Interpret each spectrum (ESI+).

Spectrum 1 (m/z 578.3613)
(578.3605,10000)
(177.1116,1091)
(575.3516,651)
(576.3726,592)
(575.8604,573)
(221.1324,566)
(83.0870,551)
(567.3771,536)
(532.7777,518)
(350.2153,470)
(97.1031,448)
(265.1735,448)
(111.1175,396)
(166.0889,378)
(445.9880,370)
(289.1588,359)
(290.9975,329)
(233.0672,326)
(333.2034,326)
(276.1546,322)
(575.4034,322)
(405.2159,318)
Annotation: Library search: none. No confident formula. Low-mass fragments fit 111.1175 C8H15+, 97.1031 C7H13+, 83.0870 C6H11+. Elutes at 387 s.

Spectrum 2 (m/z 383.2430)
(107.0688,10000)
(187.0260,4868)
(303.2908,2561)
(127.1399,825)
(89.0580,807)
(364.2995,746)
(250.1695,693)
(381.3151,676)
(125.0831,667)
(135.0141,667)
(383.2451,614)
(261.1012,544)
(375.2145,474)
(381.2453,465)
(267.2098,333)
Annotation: [M+H]+ of C18H38O6S; probably 2-(2-tetradecoxyethoxy)ethyl hydrogen sulfate, CCCCCCCCCCCCCCOCCOCCOS(=O)(=O)O or a near isomer. Class: Organic sulfuric acids and derivatives. Confidence 0.73. Elutes at 415 s.
Annotated peaks: 89.0580 C4H9O2+ | 107.0688 C4H11O3+ | 303.2908 C18H39O3+ (SO3 lost) | 383.2451 C18H39O6S+ precursor
Structure candidates for C18H38O6S [M+H]+, most likely first: 2-(2-tetradecoxyethoxy)ethyl hydrogen sulfate, CCCCCCCCCCCCCCOCCOCCOS(=O)(=O)O 73% | other 27%

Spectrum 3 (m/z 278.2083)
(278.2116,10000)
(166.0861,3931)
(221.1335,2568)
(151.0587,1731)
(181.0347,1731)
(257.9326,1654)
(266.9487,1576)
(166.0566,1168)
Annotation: Ion formula probably C17H28NO2+. A better scan would help confirm this. Elutes at 431 s.

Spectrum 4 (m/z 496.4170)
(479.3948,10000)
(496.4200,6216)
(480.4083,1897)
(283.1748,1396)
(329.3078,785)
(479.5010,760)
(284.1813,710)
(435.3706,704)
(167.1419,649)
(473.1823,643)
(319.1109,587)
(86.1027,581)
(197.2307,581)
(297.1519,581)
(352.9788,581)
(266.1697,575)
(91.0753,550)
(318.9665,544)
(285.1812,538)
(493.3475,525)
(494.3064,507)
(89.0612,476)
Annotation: Tentatively 3,6,9,12,15,18-Hexaoxadotriacontan-1-ol, CCCCCCCCCCCCCCOCCOCCOCCOCCOCCOCCO or a related isomer (C26H54O7, [M+NH4]+). A better scan would help confirm this. Confidence 0.53. Elutes at 439 s.
Annotated peaks: 91.0753 C4H11O2+ | 167.1419 C11H19O+ | 283.1748 C12H27O7+ | 435.3706 C24H51O6+ (C2H7NO lost) | 479.3948 C26H55O7+ (NH3 lost) | 496.4200 C26H58NO7+ precursor
Structure candidates for C26H54O7 [M+NH4]+, most likely first: 3,6,9,12,15,18-Hexaoxadotriacontan-1-ol, CCCCCCCCCCCCCCOCCOCCOCCOCCOCCOCCO 53% | other 47%

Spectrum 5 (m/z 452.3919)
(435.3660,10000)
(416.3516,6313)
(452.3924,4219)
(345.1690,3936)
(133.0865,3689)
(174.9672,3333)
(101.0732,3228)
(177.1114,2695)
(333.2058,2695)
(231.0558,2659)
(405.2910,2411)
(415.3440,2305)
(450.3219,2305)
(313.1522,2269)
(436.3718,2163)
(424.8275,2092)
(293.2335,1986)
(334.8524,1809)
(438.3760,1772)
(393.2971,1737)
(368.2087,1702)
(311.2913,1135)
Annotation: Composition C24H54NO6+; not identified further. A better scan would help confirm this. Elutes at 442 s.

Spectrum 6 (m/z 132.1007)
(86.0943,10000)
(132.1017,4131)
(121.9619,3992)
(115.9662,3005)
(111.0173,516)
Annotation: Ion formula probably C6H14NO2+. Elutes at 447 s.

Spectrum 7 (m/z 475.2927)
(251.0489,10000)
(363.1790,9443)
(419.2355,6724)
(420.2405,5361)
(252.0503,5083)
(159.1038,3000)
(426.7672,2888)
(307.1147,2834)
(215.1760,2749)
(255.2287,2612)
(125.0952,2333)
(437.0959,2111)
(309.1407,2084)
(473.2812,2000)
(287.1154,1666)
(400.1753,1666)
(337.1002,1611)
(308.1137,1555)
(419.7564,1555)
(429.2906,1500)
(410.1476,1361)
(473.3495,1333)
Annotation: Composition C28H44O4P+; not identified further. A better scan would help confirm this. Much of the strong signal is not assigned to this ion. Elutes at 449 s.

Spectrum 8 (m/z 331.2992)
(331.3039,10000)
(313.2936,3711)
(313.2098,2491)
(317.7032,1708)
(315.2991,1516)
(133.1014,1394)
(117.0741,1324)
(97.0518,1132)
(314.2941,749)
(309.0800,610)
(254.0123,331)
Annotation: Ion formula probably C23H39O+. This ion alone may not settle the call. Elutes at 452 s.

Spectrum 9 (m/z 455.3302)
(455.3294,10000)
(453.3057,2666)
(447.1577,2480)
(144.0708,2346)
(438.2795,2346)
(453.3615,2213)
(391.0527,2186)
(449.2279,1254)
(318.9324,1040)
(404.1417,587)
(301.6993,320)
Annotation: Ion formula probably C24H48NaO6+. This ion alone may not settle the call. Much of the strong signal is not assigned to this ion. Elutes at 460 s.

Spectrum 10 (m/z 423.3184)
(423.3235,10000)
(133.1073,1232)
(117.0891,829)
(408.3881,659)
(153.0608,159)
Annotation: Ion formula probably C27H44NaO2+. This ion alone may not settle the call. Elutes at 488 s.

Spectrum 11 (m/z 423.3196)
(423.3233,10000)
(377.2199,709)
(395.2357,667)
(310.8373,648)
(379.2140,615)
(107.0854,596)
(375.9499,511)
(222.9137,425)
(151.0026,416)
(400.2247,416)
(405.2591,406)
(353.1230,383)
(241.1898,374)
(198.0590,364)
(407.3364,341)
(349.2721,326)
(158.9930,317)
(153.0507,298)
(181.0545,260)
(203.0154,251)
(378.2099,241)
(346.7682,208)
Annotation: Ion formula probably C27H44NaO2+. This ion alone may not settle the call. Elutes at 489 s.

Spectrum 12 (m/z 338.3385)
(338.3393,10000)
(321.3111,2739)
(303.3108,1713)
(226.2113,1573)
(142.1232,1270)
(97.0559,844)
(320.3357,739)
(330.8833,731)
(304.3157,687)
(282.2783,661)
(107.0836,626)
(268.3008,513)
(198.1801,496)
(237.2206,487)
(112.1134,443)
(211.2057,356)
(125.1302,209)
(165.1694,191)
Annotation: Composition C22H44NO+; not identified further. A better scan would help confirm this. Elutes at 502 s.

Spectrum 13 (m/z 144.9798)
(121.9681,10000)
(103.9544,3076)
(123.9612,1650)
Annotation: Reads as inorganic or metal-containing ion. A better scan would help confirm this. Confidence 0.77. Elutes at 506 s.

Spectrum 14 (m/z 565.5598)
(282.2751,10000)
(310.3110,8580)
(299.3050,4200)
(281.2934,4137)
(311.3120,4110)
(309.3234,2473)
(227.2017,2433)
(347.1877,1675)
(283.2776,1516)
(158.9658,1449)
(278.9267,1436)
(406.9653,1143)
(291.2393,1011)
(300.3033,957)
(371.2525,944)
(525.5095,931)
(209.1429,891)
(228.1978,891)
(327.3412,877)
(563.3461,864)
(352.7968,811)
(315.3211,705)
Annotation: Composition C36H73N2O2+; not identified further. Elutes at 517 s.

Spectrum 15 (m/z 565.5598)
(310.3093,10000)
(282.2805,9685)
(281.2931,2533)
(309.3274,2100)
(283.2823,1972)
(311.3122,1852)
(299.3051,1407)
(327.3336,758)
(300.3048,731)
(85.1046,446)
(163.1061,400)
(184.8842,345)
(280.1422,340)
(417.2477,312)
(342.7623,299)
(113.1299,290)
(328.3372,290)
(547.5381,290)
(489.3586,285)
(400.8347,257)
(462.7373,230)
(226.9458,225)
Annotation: [M+H]+ of C36H72N2O2; probably N-[2-(hexadecanoylamino)ethyl]octadecanamide, CCCCCCCCCCCCCCCCCC(=O)NCCNC(=O)CCCCCCCCCCCCCCC or a near isomer. Class: Fatty Acyls. Confidence 0.73. Elutes at 526 s.
Annotated peaks: 281.2931 C18H37N2+ | 282.2805 C18H36NO+ | 299.3051 C18H39N2O+ | 309.3274 C20H41N2+ | 310.3093 C20H40NO+ | 327.3336 C20H43N2O+
Structure candidates for C36H72N2O2 [M+H]+, most likely first: N-[2-(hexadecanoylamino)ethyl]octadecanamide, CCCCCCCCCCCCCCCCCC(=O)NCCNC(=O)CCCCCCCCCCCCCCC 73% | other 27%

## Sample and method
Source: Homo sapiens
Acquired on: maXis
Sample: material: facial skin swab; extract: ethanol-water 1:1; method: C18 reverse phase, ESI positive, maXis; clinical group: healthy
Title: Shiseido skin samples
Repository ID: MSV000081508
